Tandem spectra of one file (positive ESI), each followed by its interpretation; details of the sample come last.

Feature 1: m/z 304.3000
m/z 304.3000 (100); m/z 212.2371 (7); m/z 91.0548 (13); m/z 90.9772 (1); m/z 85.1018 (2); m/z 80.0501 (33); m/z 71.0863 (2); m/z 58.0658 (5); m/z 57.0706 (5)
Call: Likely Benzododecinium, CCCCCCCCCCCC[N+](C)(C)Cc1ccccc1 or a close isomer (C21H38N, [M]+). Elutes at 614 s.
Annotated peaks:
304.3000 C21H38N+ (precursor)
212.2371 C14H30N+ (C7H8 lost)
91.0548 C7H7+
85.1018 C6H13+
80.0501 C5H6N+
71.0863 C5H11+
58.0658 C3H8N+
57.0706 C4H9+
Ranked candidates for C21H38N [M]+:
Benzododecinium, CCCCCCCCCCCC[N+](C)(C)Cc1ccccc1 (71%)
Cetylpyridinium, CCCCCCCCCCCCCCCC[n+]1ccccc1 (6%)
something else (23%)

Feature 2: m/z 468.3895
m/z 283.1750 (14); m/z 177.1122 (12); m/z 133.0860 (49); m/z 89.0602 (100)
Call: Ion C24H54NO7+, likely [M+NH4]+ of C24H50O7; structure open. Elutes at 623 s.
Ranked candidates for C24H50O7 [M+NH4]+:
Hexaethylene glycol monododecyl ether, CCCCCCCCCCCCOCCOCCOCCOCCOCCOCCO (38%)
CCCCCCCCCCC(C)OCCOCCOCCOCCOCCOCCO (in silico) (5%)
something else (57%)

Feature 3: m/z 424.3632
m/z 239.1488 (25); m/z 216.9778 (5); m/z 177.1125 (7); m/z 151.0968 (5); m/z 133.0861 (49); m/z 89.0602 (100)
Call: Likely Laureth-5, CCCCCCCCCCCCOCCOCCOCCOCCOCCO or a close isomer (C22H46O6, [M+NH4]+). Likely class: Organooxygen compounds. Elutes at 624 s.
Annotated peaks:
239.1488 C10H23O6+ (C12H27N lost)
151.0968 C6H15O4+
Ranked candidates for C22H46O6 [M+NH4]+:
Laureth-5, CCCCCCCCCCCCOCCOCCOCCOCCOCCO (48%)
CCCCCCCCCCC(C)OCCOCCOCCOCCOCCO (17%)
CCCCCCCCCC(CC)OCCOCCOCCOCCOCCO (9%)
CCCCCCCC(CCCC)OCCOCCOCCOCCOCCO (4%)
something else (22%)

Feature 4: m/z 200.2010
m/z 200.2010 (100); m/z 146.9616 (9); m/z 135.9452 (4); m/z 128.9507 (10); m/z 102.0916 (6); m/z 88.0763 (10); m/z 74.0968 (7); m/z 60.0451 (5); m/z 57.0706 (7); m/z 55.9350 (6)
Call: Ion formula C12H26NO+; adduct and structure open. Elutes at 597 s.

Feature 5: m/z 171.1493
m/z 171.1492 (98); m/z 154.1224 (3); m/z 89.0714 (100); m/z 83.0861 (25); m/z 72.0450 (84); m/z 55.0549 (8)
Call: Ion C9H19N2O+, likely [M+H]+ of C9H18N2O; structure open. Elutes at 610 s.
Annotated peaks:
171.1492 C9H19N2O+ (precursor)
89.0714 C3H9N2O+ (C6H10 lost)
83.0861 C6H11+ (C3H8N2O lost)
72.0450 C3H6NO+ (C6H13N lost)
55.0549 C4H7+ (C5H12N2O lost)
Ranked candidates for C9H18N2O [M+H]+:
3-Cyclohexyl-1,1-dimethylurea, CN(C)C(=O)NC1CCCCC1 (14%)
something else (86%)

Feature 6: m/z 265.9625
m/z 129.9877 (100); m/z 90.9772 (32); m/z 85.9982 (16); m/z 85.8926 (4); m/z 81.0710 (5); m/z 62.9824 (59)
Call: Reads as inorganic or metal-containing ion. Elutes at 627 s.

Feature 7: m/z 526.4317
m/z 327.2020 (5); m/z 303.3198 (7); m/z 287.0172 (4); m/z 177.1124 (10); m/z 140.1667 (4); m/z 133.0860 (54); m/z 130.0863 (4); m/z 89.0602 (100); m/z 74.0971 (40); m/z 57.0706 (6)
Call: Ion formula probably C27H60NO8+. Elutes at 648 s.
Annotated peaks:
327.2020 C14H31O8+ (C13H29N lost)
57.0706 C4H9+

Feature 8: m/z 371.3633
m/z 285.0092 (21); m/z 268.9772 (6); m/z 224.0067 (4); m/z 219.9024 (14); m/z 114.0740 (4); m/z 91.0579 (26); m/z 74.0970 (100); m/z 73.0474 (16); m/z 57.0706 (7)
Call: Ion formula probably C22H47N2O2+. Elutes at 584 s.
Annotated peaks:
74.0970 C4H12N+
57.0706 C4H9+

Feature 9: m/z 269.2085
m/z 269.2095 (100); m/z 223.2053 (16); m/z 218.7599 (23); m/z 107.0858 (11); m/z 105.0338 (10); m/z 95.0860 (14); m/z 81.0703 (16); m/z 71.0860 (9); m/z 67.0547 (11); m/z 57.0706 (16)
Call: Ion formula C14H30NaO3+; adduct and structure open. Another ion of the same compound would help confirm this. Elutes at 595 s.
Annotated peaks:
269.2095 C14H30NaO3+ (precursor)
107.0858 C8H11+ (C6H19NaO3 lost)
95.0860 C7H11+ (C7H19NaO3 lost)
81.0703 C6H9+ (C8H21NaO3 lost)
71.0860 C5H11+ (C9H19NaO3 lost)
67.0547 C5H7+
57.0706 C4H9+

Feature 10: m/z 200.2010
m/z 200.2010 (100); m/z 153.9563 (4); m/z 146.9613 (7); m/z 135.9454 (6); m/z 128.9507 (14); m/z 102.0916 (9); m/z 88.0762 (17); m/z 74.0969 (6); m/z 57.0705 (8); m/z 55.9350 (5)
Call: [M+H]+ of C12H25NO; a weak lead is Dodecanamide, CCCCCCCCCCCC(N)=O or something close to it. Elutes at 591 s.
Annotated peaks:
200.2010 C12H26NO+ (precursor)
102.0916 C5H12NO+ (C7H14 lost)
88.0762 C4H10NO+ (C8H16 lost)
74.0969 C4H12N+ (C8H14O lost)
57.0705 C4H9+ (C8H17NO lost)
Ranked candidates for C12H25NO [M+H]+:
Dodecanamide, CCCCCCCCCCCC(N)=O (62%)
something else (38%)

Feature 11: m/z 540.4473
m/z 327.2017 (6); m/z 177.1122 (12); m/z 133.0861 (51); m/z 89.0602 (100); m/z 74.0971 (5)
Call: [M+NH4]+ of C28H58O8; a weak lead is CCCCCCCCCCCCCCOCCOCCOCCOCCOCCOCCOCCO or something close to it. Elutes at 649 s.
Annotated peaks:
327.2017 C14H31O8+
Ranked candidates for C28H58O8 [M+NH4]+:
CCCCCCCCCCCCCCOCCOCCOCCOCCOCCOCCOCCO (60%)
something else (40%)

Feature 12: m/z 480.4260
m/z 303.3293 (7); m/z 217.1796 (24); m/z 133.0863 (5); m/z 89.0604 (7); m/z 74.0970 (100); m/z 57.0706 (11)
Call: Ion formula probably C26H58NO6+. Elutes at 654 s.
Annotated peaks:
217.1796 C12H25O3+
57.0706 C4H9+

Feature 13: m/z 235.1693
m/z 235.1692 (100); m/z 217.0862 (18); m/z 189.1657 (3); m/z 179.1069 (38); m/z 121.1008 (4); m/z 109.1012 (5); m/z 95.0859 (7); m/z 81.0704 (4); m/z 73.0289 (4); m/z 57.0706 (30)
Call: [M+H]+ of C15H22O2; best candidate, uncertain: 3,5-Ditert-butyl-4-hydroxybenzaldehyde, CC(C)(C)c1cc(C=O)cc(C(C)(C)C)c1O. Elutes at 617 s.
Annotated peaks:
235.1692 C15H23O2+ (precursor)
179.1069 C11H15O2+ (C4H8 lost)
121.1008 C9H13+ (C6H10O2 lost)
109.1012 C8H13+ (C7H10O2 lost)
95.0859 C7H11+ (C8H12O2 lost)
81.0704 C6H9+ (C9H14O2 lost)
73.0289 C3H5O2+ (C12H18 lost)
57.0706 C4H9+ (C11H14O2 lost)
Ranked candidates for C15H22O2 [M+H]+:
3,5-Ditert-butyl-4-hydroxybenzaldehyde, CC(C)(C)c1cc(C=O)cc(C(C)(C)C)c1O (62%)
3,5-Di-tert-butylsalicylaldehyde, CC(C)(C)c1cc(C=O)c(O)c(C(C)(C)C)c1 (9%)
something else (29%)

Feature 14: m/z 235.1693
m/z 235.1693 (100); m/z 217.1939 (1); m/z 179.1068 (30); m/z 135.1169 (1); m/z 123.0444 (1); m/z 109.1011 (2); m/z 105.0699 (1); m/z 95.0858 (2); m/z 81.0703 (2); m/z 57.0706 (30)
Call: [M+H]+ of C15H22O2, probably 3,5-Ditert-butyl-4-hydroxybenzaldehyde, CC(C)(C)c1cc(C=O)cc(C(C)(C)C)c1O. Elutes at 604 s.
Annotated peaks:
235.1693 C15H23O2+ (precursor)
179.1068 C11H15O2+ (C4H8 lost)
135.1169 C10H15+ (C5H8O2 lost)
123.0444 C7H7O2+ (C8H16 lost)
109.1011 C8H13+ (C7H10O2 lost)
95.0858 C7H11+ (C8H12O2 lost)
81.0703 C6H9+ (C9H14O2 lost)
57.0706 C4H9+ (C11H14O2 lost)
Ranked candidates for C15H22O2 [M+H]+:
3,5-Ditert-butyl-4-hydroxybenzaldehyde, CC(C)(C)c1cc(C=O)cc(C(C)(C)C)c1O (87%)
3,5-Di-tert-butylsalicylaldehyde, CC(C)(C)c1cc(C=O)c(O)c(C(C)(C)C)c1 (6%)
something else (7%)

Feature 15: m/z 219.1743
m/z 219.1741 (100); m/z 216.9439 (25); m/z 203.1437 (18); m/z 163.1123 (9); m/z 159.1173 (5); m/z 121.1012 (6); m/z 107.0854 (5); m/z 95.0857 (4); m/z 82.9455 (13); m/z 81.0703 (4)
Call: Ion C15H23O+, likely [M+H]+ of C15H22O; structure open. Elutes at 581 s.
Annotated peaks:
219.1741 C15H23O+ (precursor)
203.1437 C14H19O+ (CH4 lost)
163.1123 C11H15O+ (C4H8 lost)
159.1173 C12H15+ (C3H8O lost)
121.1012 C9H13+ (C6H10O lost)
107.0854 C8H11+ (C7H12O lost)
95.0857 C7H11+ (C8H12O lost)
81.0703 C6H9+ (C9H14O lost)
Ranked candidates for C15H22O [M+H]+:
Nootkatone, C=C(C)C1CCC2=CC(=O)CC(C)C2(C)C1 (29%)
2,2,7,7-tetramethyltricyclo[6.2.1.01,6]undec-5-en-4-one, CC1(C)C2=CC(=O)CC(C)(C)C23CCC1C3 (4%)
something else (67%)

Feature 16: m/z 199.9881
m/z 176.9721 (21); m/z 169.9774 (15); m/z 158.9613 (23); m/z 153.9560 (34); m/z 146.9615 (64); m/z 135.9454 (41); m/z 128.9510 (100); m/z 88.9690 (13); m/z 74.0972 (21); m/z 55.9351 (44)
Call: Reads as inorganic or metal-containing ion. Elutes at 570 s.

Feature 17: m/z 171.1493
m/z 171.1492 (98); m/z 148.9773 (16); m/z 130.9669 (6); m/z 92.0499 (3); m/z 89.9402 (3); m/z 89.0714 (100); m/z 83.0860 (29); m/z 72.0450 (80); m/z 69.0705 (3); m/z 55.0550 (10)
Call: Ion C9H19N2O+, likely [M+H]+ of C9H18N2O; structure open. Elutes at 575 s.
Annotated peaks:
171.1492 C9H19N2O+ (precursor)
89.0714 C3H9N2O+ (C6H10 lost)
83.0860 C6H11+ (C3H8N2O lost)
72.0450 C3H6NO+ (C6H13N lost)
55.0550 C4H7+ (C5H12N2O lost)
Ranked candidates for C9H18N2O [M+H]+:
3-Cyclohexyl-1,1-dimethylurea, CN(C)C(=O)NC1CCCCC1 (14%)
something else (86%)

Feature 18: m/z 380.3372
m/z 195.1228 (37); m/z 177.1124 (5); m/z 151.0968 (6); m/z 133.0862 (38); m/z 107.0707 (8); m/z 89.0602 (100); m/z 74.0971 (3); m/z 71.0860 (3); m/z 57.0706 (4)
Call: [M+NH4]+ of C20H42O5; a weak lead is 3,6,9,12-Tetraoxatetracosan-1-ol, CCCCCCCCCCCCOCCOCCOCCOCCO or something close to it. Elutes at 625 s.
Annotated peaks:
195.1228 C8H19O5+ (C12H27N lost)
151.0968 C6H15O4+
107.0707 C4H11O3+
Ranked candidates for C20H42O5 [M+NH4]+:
3,6,9,12-Tetraoxatetracosan-1-ol, CCCCCCCCCCCCOCCOCCOCCOCCO (69%)
2-[2-[2-(2-dodecan-2-yloxyethoxy)ethoxy]ethoxy]ethanol, CCCCCCCCCCC(C)OCCOCCOCCOCCO (9%)
2-[2-[2-(2-dodecan-3-yloxyethoxy)ethoxy]ethoxy]ethanol, CCCCCCCCCC(CC)OCCOCCOCCOCCO (6%)
something else (16%)

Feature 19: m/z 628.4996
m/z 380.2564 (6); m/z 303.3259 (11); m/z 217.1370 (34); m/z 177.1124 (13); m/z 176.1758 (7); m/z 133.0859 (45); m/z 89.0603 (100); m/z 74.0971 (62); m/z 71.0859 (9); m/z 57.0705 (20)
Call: Ion formula probably C32H70NO10+. Elutes at 655 s.
Annotated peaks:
177.1124 C8H17O4+
133.0859 C6H13O3+
89.0603 C4H9O2+
71.0859 C5H11+
57.0705 C4H9+

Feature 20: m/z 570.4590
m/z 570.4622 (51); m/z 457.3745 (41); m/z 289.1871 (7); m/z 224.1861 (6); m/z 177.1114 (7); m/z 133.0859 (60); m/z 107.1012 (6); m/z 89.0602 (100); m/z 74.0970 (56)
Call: Ion formula probably C29H64NO9+. Elutes at 654 s.
Annotated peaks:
570.4622 C29H64NO9+ (precursor)
133.0859 C6H13O3+
89.0602 C4H9O2+

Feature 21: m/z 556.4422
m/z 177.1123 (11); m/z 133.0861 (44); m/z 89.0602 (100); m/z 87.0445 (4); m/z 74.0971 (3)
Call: Likely Octaethylene glycol monododecyl ether, CCCCCCCCCCCCOCCOCCOCCOCCOCCOCCOCCOCCO or a close isomer (C28H58O9, [M+NH4]+). Elutes at 621 s.
Annotated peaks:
177.1123 C8H17O4+
133.0861 C6H13O3+
89.0602 C4H9O2+
87.0445 C4H7O2+
Ranked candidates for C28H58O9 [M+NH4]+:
Octaethylene glycol monododecyl ether, CCCCCCCCCCCCOCCOCCOCCOCCOCCOCCOCCOCCO (71%)
something else (29%)

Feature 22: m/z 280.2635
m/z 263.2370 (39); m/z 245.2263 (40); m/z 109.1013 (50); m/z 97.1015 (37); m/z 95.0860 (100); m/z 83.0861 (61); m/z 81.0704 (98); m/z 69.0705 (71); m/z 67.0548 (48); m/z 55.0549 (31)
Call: A weak lead: FA 18:2 amide, C18H33NO, [M+H]+. Elutes at 577 s.
Annotated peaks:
263.2370 C18H31O+ (NH3 lost)
245.2263 C18H29+ (H2O + NH3 lost)
109.1013 C8H13+ (C10H21NO lost)
97.1015 C7H13+ (C11H21NO lost)
95.0860 C7H11+ (C11H23NO lost)
83.0861 C6H11+ (C12H23NO lost)
81.0704 C6H9+ (C12H25NO lost)
69.0705 C5H9+
67.0548 C5H7+
55.0549 C4H7+

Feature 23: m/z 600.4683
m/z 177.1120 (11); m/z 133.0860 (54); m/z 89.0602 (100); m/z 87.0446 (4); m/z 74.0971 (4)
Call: Likely Polidocanol, CCCCCCCCCCCCOCCOCCOCCOCCOCCOCCOCCOCCOCCO or a close isomer (C30H62O10, [M+NH4]+). Elutes at 620 s.
Annotated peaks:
177.1120 C8H17O4+
133.0860 C6H13O3+
89.0602 C4H9O2+
Ranked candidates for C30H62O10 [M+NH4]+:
Polidocanol, CCCCCCCCCCCCOCCOCCOCCOCCOCCOCCOCCOCCOCCO (88%)
something else (12%)

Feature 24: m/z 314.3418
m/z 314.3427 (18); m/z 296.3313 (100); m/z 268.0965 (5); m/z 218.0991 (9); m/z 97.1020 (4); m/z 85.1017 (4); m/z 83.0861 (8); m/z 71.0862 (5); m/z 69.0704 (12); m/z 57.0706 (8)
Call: A weak lead: SPB 20:0;O, C20H43NO, [M+H]+. Elutes at 591 s.
Annotated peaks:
314.3427 C20H44NO+ (precursor)
296.3313 C20H42N+ (H2O lost)
83.0861 C6H11+
71.0862 C5H11+
69.0704 C5H9+
57.0706 C4H9+

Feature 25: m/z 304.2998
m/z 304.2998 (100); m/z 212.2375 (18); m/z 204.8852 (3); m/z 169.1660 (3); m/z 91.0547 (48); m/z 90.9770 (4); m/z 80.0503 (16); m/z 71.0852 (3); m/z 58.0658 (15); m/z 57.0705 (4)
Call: [M]+ of C21H38N; a weak lead is Benzododecinium, CCCCCCCCCCCC[N+](C)(C)Cc1ccccc1 or something close to it. Elutes at 597 s.
Annotated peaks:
304.2998 C21H38N+ (precursor)
212.2375 C14H30N+ (C7H8 lost)
91.0547 C7H7+
80.0503 C5H6N+
71.0852 C5H11+
58.0658 C3H8N+
57.0705 C4H9+
Ranked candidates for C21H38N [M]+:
Benzododecinium, CCCCCCCCCCCC[N+](C)(C)Cc1ccccc1 (69%)
Cetylpyridinium, CCCCCCCCCCCCCCCC[n+]1ccccc1 (6%)
something else (25%)

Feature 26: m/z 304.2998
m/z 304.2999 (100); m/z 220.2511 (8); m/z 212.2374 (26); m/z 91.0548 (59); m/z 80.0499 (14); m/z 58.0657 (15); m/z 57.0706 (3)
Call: [M]+ of C21H38N; a weak lead is Benzododecinium, CCCCCCCCCCCC[N+](C)(C)Cc1ccccc1 or something close to it. Elutes at 589 s.
Annotated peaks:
304.2999 C21H38N+ (precursor)
212.2374 C14H30N+ (C7H8 lost)
91.0548 C7H7+
80.0499 C5H6N+
58.0657 C3H8N+
57.0706 C4H9+
Ranked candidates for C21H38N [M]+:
Benzododecinium, CCCCCCCCCCCC[N+](C)(C)Cc1ccccc1 (69%)
Cetylpyridinium, CCCCCCCCCCCCCCCC[n+]1ccccc1 (6%)
something else (25%)

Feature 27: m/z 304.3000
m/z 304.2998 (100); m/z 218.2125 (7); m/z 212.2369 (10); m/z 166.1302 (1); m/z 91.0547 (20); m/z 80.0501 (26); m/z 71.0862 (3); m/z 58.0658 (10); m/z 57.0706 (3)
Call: [M]+ of C21H38N; a weak lead is Benzododecinium, CCCCCCCCCCCC[N+](C)(C)Cc1ccccc1 or something close to it. Elutes at 609 s.
Annotated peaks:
304.2998 C21H38N+ (precursor)
91.0547 C7H7+
80.0501 C5H6N+
71.0862 C5H11+
58.0658 C3H8N+
57.0706 C4H9+
Ranked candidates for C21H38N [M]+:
Benzododecinium, CCCCCCCCCCCC[N+](C)(C)Cc1ccccc1 (70%)
Cetylpyridinium, CCCCCCCCCCCCCCCC[n+]1ccccc1 (6%)
something else (24%)

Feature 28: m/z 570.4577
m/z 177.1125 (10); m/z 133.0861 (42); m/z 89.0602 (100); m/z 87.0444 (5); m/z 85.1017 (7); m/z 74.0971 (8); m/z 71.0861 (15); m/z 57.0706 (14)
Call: [M+NH4]+ of C29H60O9; a weak lead is CCCCCCCCCCCCCOCCOCCOCCOCCOCCOCCOCCOCCO or something close to it. Elutes at 641 s.
Annotated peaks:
177.1125 C8H17O4+
133.0861 C6H13O3+
89.0602 C4H9O2+
87.0444 C4H7O2+
85.1017 C6H13+
71.0861 C5H11+
57.0706 C4H9+
Ranked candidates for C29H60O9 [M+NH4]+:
CCCCCCCCCCCCCOCCOCCOCCOCCOCCOCCOCCOCCO (54%)
CC(C)CCCCCCCCCCOCCOCCOCCOCCOCCOCCOCCOCCO (5%)
CCCCCCCCCCCC(C)OCCOCCOCCOCCOCCOCCOCCOCCO (4%)
something else (37%)

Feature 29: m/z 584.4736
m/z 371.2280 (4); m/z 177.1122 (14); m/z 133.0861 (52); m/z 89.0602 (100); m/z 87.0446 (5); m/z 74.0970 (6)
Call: [M+NH4]+ of C30H62O9; a weak lead is CCCCCCCCCCCCCCOCCOCCOCCOCCOCCOCCOCCOCCO or something close to it. Elutes at 648 s.
Annotated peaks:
371.2280 C16H35O9+
177.1122 C8H17O4+
133.0861 C6H13O3+
89.0602 C4H9O2+
87.0446 C4H7O2+
Ranked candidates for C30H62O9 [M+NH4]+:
CCCCCCCCCCCCCCOCCOCCOCCOCCOCCOCCOCCOCCO (60%)
something else (40%)

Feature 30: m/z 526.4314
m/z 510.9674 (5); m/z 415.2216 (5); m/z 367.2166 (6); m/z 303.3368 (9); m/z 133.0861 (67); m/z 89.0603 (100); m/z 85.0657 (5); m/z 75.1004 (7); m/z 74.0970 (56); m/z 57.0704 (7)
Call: Ion formula probably C27H60NO8+. Elutes at 654 s.
Annotated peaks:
85.0657 C5H9O+
57.0704 C4H9+

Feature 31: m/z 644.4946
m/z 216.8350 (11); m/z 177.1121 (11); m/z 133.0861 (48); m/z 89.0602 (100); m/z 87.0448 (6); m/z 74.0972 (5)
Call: Ion C32H70NO11+, likely [M+NH4]+ of C32H66O11; structure open. Likely class: Organooxygen compounds. Elutes at 619 s.
Annotated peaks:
177.1121 C8H17O4+
133.0861 C6H13O3+
89.0602 C4H9O2+
87.0448 C4H7O2+
Ranked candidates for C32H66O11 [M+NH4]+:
CCCCCCCCCCCCOCCOCCOCCOCCOCCOCCOCCOCCOCCOCCO (37%)
CC(C)CC(C)CC(CC(C)C)OCCOCCOCCOCCOCCOCCOCCOCCOCCOCCO (6%)
CCCCCCCCCCC(C)OCCOCCOCCOCCOCCOCCOCCOCCOCCOCCO (in silico) (4%)
something else (53%)

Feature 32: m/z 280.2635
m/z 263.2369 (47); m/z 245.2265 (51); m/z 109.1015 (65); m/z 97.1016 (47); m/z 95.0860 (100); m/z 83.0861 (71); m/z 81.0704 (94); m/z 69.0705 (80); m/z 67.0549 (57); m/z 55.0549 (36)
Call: A weak lead: FA 18:2 amide, C18H33NO, [M+H]+. Elutes at 642 s.
Annotated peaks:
263.2369 C18H31O+ (NH3 lost)
245.2265 C18H29+ (H2O + NH3 lost)
109.1015 C8H13+ (C10H21NO lost)
97.1016 C7H13+ (C11H21NO lost)
95.0860 C7H11+ (C11H23NO lost)
83.0861 C6H11+ (C12H23NO lost)
81.0704 C6H9+ (C12H25NO lost)
69.0705 C5H9+
67.0549 C5H7+
55.0549 C4H7+

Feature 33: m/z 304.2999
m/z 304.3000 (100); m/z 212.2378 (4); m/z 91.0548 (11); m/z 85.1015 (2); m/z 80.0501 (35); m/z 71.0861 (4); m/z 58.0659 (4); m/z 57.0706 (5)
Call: Likely Benzododecinium, CCCCCCCCCCCC[N+](C)(C)Cc1ccccc1 or a close isomer (C21H38N, [M]+). Elutes at 620 s.
Annotated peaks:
304.3000 C21H38N+ (precursor)
212.2378 C14H30N+ (C7H8 lost)
91.0548 C7H7+
85.1015 C6H13+
80.0501 C5H6N+
71.0861 C5H11+
58.0659 C3H8N+
57.0706 C4H9+
Ranked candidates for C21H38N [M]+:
Benzododecinium, CCCCCCCCCCCC[N+](C)(C)Cc1ccccc1 (71%)
Cetylpyridinium, CCCCCCCCCCCCCCCC[n+]1ccccc1 (6%)
something else (23%)

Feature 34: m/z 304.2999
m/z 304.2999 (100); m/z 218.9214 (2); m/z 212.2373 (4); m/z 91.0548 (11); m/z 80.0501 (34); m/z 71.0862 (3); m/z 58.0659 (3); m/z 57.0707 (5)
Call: [M]+ of C21H38N; a weak lead is Benzododecinium, CCCCCCCCCCCC[N+](C)(C)Cc1ccccc1 or something close to it. Elutes at 626 s.
Annotated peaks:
304.2999 C21H38N+ (precursor)
212.2373 C14H30N+ (C7H8 lost)
91.0548 C7H7+
80.0501 C5H6N+
71.0862 C5H11+
58.0659 C3H8N+
57.0707 C4H9+
Ranked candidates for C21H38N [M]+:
Benzododecinium, CCCCCCCCCCCC[N+](C)(C)Cc1ccccc1 (70%)
Cetylpyridinium, CCCCCCCCCCCCCCCC[n+]1ccccc1 (6%)
something else (24%)

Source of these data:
MS platform: Q Exactive HF
Run type: blank
Method: LC-MS/MS positive mode, Q Exactive HF
Title: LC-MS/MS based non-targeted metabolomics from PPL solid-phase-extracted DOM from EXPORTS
